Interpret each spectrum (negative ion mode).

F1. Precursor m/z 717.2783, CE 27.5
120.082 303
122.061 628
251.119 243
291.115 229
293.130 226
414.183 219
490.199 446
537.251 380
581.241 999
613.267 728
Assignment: Formula candidates: C37H41N4O11- (score 0.19, explains 94%). By mass alone: 122.061 C7H8NO-, 120.082 C8H10N-.

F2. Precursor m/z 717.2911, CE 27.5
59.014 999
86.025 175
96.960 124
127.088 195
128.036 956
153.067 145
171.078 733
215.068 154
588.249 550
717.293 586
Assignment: Formula candidates: C32H49N2O14S- (score 0.12, explains 100%). Losses from the precursor: C5H7NO3 to 588.249. By mass alone: 171.078 C7H11N2O3-, 153.067 C7H9N2O2-, 128.036 C5H6NO3-, 127.088 C6H11N2O-, 86.025 C3H4NO2-, 59.014 C2H3O2-.

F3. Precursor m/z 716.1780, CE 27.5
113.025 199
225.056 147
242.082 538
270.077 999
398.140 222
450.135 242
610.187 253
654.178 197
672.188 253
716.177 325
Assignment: Formula candidates: C40H30NO12- (score 0.30, explains 97%). Losses from the precursor: CO2 to 672.188. By mass alone: 113.025 C5H5O3-. Possible markers: 113.025 (hexuronic acid or hexose fragment).

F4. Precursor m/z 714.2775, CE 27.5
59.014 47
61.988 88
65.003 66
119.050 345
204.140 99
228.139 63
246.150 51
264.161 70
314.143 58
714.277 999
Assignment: By mass alone: 59.014 C2H3O2-.

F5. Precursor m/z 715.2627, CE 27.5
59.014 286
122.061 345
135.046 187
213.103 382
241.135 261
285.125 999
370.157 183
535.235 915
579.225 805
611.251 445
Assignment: Formula candidates: C37H39N4O11- (score 0.13, explains 100%). By mass alone: 122.061 C7H8NO-, 59.014 C2H3O2-.

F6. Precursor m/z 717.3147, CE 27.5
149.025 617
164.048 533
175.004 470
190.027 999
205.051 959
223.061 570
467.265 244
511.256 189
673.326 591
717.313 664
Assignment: Formula candidates: C39H49N4O5S2- (score 0.46, explains 100%); C37H49O14- (score 0.30, explains 97%). Losses from the precursor: CO2 to 673.326.

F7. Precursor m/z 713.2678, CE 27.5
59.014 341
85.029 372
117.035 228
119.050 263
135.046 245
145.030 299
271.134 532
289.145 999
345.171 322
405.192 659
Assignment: Formula candidates: C34H41N4O13- (score 0.17, explains 97%). By mass alone: 85.029 C4H5O2-, 59.014 C2H3O2-.

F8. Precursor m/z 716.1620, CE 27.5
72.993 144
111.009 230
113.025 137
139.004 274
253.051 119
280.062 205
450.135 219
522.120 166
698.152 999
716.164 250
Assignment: Formula candidates: C36H30NO15- (score 0.64, explains 100%). Top candidate: [M-H]- of C36H31NO15. Assuming C36H30NO15-: main product ions: 698.152 C36H28NO14-, 522.120 C30H20NO8-, 450.135 C28H20NO5-, 280.062 C16H10NO4-, 253.051 C15H9O4-, 113.025 C5H5O3-, 111.009 C5H3O3-, 72.993 C2HO3-. Losses from the precursor: H2O to 698.152.

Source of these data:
Study organism: Scutellaria barbata
MS platform: Q Exactive
Study: Reference metabolome of Scutellaria barbata, several tissues, redundant spectra removed
